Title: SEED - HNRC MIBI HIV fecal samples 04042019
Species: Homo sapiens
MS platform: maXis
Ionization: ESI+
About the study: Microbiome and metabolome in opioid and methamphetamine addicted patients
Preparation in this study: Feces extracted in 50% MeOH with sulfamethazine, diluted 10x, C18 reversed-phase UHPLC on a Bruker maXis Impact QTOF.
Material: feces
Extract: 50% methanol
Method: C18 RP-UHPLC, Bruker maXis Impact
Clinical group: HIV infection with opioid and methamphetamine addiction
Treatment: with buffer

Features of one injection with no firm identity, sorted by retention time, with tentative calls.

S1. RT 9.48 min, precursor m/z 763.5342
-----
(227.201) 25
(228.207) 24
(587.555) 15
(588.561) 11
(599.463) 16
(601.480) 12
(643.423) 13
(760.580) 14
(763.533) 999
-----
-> Tentative composition C42H76NaO10+. This ion alone may not settle the call.

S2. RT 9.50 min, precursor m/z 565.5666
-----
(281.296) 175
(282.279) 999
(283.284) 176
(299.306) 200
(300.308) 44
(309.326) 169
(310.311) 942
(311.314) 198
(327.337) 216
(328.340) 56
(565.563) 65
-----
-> [M+H]+ of C36H72N2O2; probably N-[2-(hexadecanoylamino)ethyl]octadecanamide, CCCCCCCCCCCCCCCCCC(=O)NCCNC(=O)CCCCCCCCCCCCCCC or a near isomer. Likely class: Fatty Acyls. Estimated probability 0.73.
Annotated peaks: 281.296 C18H37N2+; 282.279 C18H36NO+; 299.306 C18H39N2O+; 309.326 C20H41N2+; 310.311 C20H40NO+; 327.337 C20H43N2O+; 565.563 C36H73N2O2+ precursor
Structure candidates for C36H72N2O2 [M+H]+, most likely first: N-[2-(hexadecanoylamino)ethyl]octadecanamide, CCCCCCCCCCCCCCCCCC(=O)NCCNC(=O)CCCCCCCCCCCCCCC: 0.73; none of these: 0.27

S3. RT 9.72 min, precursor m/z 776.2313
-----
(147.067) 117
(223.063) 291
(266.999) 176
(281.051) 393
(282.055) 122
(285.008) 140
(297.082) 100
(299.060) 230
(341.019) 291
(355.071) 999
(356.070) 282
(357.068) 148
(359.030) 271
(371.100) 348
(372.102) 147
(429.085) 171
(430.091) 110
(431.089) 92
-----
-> Fragments with one fitting formula: 147.067 C7H7N4+.

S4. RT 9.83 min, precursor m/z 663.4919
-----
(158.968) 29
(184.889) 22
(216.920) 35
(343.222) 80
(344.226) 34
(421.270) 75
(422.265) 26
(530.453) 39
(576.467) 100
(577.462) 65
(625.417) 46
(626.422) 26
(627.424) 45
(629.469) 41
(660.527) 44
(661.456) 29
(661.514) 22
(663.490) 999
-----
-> Composition C36H68N2NaO7+; not identified further. This scan alone may not settle the call.

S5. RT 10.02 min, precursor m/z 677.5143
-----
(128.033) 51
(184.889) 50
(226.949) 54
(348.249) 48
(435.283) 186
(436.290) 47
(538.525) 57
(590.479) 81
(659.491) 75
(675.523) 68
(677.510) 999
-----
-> Tentative composition C44H69O5+. This ion alone may not settle the call.

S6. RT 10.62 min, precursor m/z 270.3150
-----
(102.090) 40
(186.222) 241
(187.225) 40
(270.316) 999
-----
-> Composition C18H40N+; not identified further. This scan alone may not settle the call. Estimated probability 0.98.
Annotated peaks: 186.222 C12H28N+ (C6H12 lost); 270.316 C18H40N+ precursor

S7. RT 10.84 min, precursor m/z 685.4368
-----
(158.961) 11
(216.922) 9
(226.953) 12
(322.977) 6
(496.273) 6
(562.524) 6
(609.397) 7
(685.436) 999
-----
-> Composition C42H63NaO4P+; not identified further. This ion alone may not settle the call.

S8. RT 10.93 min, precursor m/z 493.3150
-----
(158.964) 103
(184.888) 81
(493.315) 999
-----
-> Tentative composition C26H46NaO7+. This ion alone may not settle the call.

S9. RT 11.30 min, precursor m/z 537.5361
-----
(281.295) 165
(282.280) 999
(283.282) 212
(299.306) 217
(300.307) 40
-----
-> [M+H]+ of C34H68N2O2; a weak lead is N-[2-(hexadecanoylamino)ethyl]hexadecanamide, CCCCCCCCCCCCCCCC(=O)NCCNC(=O)CCCCCCCCCCCCCCC or something close to it. Estimated probability 0.68.
Annotated peaks: 281.295 C18H37N2+; 282.280 C18H36NO+; 299.306 C18H39N2O+
Structure candidates for C34H68N2O2 [M+H]+, most likely first: N-[2-(hexadecanoylamino)ethyl]hexadecanamide, CCCCCCCCCCCCCCCC(=O)NCCNC(=O)CCCCCCCCCCCCCCC: 0.68; none of these: 0.32

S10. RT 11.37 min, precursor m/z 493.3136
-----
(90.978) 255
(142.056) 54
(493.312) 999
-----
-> Tentatively CC(C)(C)CC(C)(C)c1ccc(OCCOCCOCCOCCOCCOCCO)cc1 (C26H46O7, [M+Na]+). Likely class: Benzene and substituted derivatives. This ion alone may not settle the call. Estimated probability 0.57.
Annotated peaks: 90.978 C3NaO2+; 493.312 C26H46NaO7+ precursor

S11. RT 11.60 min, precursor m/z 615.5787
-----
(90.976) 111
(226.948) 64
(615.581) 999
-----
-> Tentative composition C38H76N2NaO2+. This ion alone may not settle the call.

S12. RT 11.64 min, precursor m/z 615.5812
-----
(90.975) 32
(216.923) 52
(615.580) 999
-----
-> Likely inorganic or metal-containing ion. This scan alone may not settle the call. Estimated probability 0.78.

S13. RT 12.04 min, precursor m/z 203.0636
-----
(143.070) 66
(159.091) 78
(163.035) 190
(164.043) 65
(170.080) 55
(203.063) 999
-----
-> Composition C11H11N2S+; not identified further. This scan alone may not settle the call.

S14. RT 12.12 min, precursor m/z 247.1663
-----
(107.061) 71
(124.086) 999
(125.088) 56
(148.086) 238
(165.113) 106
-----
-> Tentative composition C12H19N6+. Estimated probability 0.74.
Annotated peaks: 107.061 C6H7N2+ (C6H12N4 lost); 124.086 C6H10N3+ (C6H9N3 lost); 148.086 C8H10N3+ (C4H9N3 lost); 165.113 C8H13N4+ (C4H6N2 lost)

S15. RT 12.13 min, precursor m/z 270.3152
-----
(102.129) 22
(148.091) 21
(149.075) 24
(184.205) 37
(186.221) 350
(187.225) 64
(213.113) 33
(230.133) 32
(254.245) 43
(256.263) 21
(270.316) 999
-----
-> Composition C18H40N+; not identified further. Likely class: Organonitrogen compounds. This scan alone may not settle the call. Estimated probability 0.98.
Annotated peaks: 184.205 C12H26N+ (C6H14 lost); 186.221 C12H28N+ (C6H12 lost); 270.316 C18H40N+ precursor
